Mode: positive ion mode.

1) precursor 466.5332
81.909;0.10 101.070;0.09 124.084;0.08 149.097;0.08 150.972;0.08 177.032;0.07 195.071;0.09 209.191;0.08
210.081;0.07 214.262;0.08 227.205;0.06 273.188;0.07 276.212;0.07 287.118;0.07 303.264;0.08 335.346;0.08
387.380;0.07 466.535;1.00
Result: Tentative composition C32H68N+. A better scan would help confirm this. Retention 533 s.

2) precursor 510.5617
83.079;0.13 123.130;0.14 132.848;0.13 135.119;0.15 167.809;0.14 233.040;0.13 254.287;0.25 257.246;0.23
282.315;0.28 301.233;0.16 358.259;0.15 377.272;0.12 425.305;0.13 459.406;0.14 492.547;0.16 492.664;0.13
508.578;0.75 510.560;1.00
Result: Tentative composition C34H72NO+. A better scan would help confirm this. Much of the strong signal is not assigned to this ion. Retention 545 s.

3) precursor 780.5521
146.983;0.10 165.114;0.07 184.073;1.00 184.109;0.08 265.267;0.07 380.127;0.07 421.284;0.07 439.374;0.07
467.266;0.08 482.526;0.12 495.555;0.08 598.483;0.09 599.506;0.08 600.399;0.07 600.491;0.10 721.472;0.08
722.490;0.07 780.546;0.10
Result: Ion C44H79NO8P+, likely [M+H]+ of C44H78NO8P; structure open. Class: Glycerophospholipids. Retention 545 s.
Annotated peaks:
- 184.109: C6H19NO3P+
- 421.284: C25H42O3P+
- 482.526: C32H68NO+
- 600.399: C32H59NO7P+
- 780.546: precursor

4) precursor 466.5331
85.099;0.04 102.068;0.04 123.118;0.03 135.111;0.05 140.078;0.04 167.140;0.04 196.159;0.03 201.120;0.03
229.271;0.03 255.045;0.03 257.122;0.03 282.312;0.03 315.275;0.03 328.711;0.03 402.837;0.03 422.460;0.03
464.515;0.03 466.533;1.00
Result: Tentative composition C32H68N+. A better scan would help confirm this. Retention 565 s.

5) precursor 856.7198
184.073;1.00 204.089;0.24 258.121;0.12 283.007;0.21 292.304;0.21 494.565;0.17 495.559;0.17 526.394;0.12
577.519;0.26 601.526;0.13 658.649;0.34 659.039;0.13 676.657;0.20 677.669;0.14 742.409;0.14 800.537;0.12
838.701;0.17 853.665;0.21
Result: Tentative composition C50H99NO7P+. A better scan would help confirm this. Retention 566 s.

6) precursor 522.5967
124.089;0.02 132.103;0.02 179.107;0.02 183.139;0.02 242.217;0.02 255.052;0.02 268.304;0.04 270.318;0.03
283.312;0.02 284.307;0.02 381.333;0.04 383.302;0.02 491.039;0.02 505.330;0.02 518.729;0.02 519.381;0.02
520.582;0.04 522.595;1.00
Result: Tentative composition C36H76N+. Retention 569 s.

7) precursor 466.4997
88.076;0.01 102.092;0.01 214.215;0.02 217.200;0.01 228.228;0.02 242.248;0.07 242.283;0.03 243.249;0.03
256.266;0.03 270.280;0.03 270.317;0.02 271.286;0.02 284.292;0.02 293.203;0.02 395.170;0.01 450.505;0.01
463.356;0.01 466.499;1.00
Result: Tentative composition C31H64NO+. A better scan would help confirm this. Retention 596 s.

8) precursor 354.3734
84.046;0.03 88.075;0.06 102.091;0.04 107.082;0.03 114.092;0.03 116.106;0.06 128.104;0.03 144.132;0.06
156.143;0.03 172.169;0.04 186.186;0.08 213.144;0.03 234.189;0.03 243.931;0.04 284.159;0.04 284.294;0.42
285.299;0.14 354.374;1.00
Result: Ion C23H48NO+, likely [M+H]+ of C23H47NO; structure open. Class: Fatty Acyls. Retention 623 s.
Annotated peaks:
- 88.075: C4H10NO+
- 102.091: C5H12NO+
- 114.092: C6H12NO+
- 116.106: C6H14NO+
- 172.169: C10H22NO+
- 186.186: C11H24NO+
- 284.294: C18H38NO+ loss of C5H10
- 354.374: precursor

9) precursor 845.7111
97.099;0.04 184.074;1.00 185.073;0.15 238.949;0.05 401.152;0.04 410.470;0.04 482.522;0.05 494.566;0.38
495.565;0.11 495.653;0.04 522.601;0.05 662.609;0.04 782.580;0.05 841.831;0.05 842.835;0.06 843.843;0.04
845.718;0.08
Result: Tentative composition C48H98N2O7P+. Class: Glycerophospholipids. Retention 623 s.
Annotated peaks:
- 410.470: C28H60N+
- 494.566: C34H72N+
- 662.609: C42H80NO4+
- 845.718: precursor

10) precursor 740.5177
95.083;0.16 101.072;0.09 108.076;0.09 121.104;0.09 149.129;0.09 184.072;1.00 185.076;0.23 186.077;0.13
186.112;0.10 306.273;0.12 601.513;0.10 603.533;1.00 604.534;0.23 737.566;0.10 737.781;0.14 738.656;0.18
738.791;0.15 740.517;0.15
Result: Tentative composition C41H75NO8P+. Retention 626 s.
Annotated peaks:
- 186.112: C9H16NO3+
- 603.533: C39H71O4+
- 740.517: precursor

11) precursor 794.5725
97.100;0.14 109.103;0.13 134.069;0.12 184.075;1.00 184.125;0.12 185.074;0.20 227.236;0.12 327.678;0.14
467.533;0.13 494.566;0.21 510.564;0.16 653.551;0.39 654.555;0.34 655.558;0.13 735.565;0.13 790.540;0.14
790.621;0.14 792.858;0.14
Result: Tentative composition C45H81NO8P+. Retention 640 s.
Annotated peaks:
- 227.236: C15H31O+
- 494.566: C34H72N+
- 510.564: C34H72NO+
- 653.551: C43H73O4+
- 654.555: C39H77NO4P+
- 735.565: C44H80O6P+ loss of CHNO2

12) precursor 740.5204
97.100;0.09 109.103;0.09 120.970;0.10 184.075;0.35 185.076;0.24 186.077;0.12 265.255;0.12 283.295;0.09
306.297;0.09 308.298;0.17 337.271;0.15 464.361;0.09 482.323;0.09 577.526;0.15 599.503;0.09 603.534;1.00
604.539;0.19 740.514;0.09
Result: Tentative composition C41H75NO8P+. Retention 659 s.
Annotated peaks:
- 97.100: C7H13+
- 482.323: C23H49NO7P+
- 599.503: C39H67O4+
- 603.534: C39H71O4+
- 740.514: precursor

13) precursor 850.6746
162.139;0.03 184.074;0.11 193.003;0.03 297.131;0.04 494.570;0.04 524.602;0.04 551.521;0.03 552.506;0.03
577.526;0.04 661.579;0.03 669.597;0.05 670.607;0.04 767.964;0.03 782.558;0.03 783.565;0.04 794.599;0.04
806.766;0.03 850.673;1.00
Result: Neutral losses: C6H12O6 to 670.607. Formula: undetermined. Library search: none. Retention 689 s.

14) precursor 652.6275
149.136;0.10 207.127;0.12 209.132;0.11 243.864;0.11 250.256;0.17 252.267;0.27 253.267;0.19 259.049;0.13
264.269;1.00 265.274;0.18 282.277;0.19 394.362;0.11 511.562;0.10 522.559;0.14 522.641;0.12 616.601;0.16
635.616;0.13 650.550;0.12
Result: Tentative composition C41H82NO4+. A better scan would help confirm this. Retention 718 s.

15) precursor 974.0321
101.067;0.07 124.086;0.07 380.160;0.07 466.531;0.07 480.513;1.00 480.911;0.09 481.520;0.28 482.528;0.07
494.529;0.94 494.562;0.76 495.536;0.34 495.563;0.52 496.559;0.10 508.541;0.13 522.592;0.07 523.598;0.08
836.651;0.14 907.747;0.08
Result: Small ions: 124.086 C6H10N3+. Formula: undetermined. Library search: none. Retention 744 s.

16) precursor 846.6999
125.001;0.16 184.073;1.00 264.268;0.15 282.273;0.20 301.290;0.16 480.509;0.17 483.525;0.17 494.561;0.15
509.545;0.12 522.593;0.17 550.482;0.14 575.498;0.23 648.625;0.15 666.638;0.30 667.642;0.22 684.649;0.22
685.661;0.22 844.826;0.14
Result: Neutral losses: C6H10O5 to 684.649, C6H12O6 to 666.638, C12H20O10 to 522.593. Formula: undetermined. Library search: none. Retention 745 s.

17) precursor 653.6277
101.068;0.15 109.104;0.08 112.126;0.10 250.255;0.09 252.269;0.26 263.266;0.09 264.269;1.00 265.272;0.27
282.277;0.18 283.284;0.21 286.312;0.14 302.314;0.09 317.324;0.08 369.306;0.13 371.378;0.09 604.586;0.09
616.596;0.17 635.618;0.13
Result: Tentatively the lipid Cer 41:1;O3 (C41H81NO4, [M+H]+). What was isolated is the M+1 isotope of that ion. Retention 747 s.

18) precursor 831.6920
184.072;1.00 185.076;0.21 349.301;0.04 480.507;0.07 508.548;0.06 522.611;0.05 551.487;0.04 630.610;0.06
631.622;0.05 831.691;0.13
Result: Tentative composition C47H96N2O7P+. Retention 751 s.
Annotated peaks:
- 508.548: C34H70NO+

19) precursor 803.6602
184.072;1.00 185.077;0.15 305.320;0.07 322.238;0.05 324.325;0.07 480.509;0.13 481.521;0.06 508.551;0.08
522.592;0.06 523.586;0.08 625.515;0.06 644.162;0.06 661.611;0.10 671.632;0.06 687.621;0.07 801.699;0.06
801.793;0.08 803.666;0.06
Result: Tentative composition C45H92N2O7P+. Retention 755 s.
Annotated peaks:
- 305.320: C22H41+
- 322.238: C19H32NO3+
- 324.325: C21H42NO+
- 803.666: precursor

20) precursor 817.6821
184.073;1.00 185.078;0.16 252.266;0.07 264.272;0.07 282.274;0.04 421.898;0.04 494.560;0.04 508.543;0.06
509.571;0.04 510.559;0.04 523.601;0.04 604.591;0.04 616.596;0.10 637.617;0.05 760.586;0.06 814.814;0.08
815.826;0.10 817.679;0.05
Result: Tentative composition C46H94N2O7P+. Retention 762 s.
Annotated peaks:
- 508.543: C34H70NO+
- 510.559: C34H72NO+
- 616.596: C45H76+•
- 817.679: precursor

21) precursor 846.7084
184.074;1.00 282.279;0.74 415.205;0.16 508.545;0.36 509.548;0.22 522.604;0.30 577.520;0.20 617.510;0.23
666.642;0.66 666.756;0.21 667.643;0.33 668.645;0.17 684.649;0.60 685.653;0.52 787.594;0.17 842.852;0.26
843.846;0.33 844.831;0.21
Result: Neutral losses: C6H12O6 to 666.642, C12H20O10 to 522.604. Formula: undetermined. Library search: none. Retention 777 s.

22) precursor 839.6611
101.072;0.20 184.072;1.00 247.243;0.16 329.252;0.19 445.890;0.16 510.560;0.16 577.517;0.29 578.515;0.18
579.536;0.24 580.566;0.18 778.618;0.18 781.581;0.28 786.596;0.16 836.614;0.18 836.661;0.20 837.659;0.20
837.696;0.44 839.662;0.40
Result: Tentatively the lipid PC O-40:5 (C48H88NO7P, [M+NH4]+). A better scan would help confirm this. Retention 787 s.
Annotated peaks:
- 101.072: C4H9N2O+
- 247.243: C18H31+
- 510.560: C34H72NO+
- 578.515: C36H68NO4+
- 580.566: C37H74NO3+
- 778.618: C47H87O6P+•
- 781.581: C44H82N2O7P+ loss of C4H10
- 839.662: precursor

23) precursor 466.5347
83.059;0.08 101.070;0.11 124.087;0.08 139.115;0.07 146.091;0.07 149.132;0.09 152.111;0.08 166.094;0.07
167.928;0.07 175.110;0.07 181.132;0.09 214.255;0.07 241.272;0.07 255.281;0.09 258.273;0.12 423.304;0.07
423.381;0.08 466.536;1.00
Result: Tentative composition C32H68N+. Retention 787 s.

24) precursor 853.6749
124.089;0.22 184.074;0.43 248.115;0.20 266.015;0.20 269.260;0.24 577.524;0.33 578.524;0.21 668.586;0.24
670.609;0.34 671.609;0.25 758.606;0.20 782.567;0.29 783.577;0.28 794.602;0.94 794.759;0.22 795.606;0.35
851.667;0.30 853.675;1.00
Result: Tentative composition C49H94N2O7P+. A better scan would help confirm this. Retention 792 s.
Annotated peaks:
- 578.524: C33H73NO4P+
- 758.606: C43H85NO7P+ loss of C6H9N
- 794.602: C46H85NO7P+ loss of C3H9N
- 853.675: precursor

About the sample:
Species named by the depositors: Pseudomonas aeruginosa group
Instrument: maXis
Sample metadata: material: sputum culture in artificial CF medium; setting: pH 6.5
Study: WinCF pH Experiments
